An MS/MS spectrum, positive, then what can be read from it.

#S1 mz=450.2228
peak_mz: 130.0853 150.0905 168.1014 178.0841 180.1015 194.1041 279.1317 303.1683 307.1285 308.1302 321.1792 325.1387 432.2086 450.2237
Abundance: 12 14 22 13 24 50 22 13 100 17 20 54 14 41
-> Precursor loses C5H7NO3 to 321.1792. Eluted at 4.3 min.

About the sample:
The study covers: Homo sapiens, Rattus norvegicus
MS platform: maXis
Preparation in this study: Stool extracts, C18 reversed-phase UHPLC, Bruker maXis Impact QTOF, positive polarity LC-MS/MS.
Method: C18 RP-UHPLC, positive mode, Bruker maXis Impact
Material: stool
Data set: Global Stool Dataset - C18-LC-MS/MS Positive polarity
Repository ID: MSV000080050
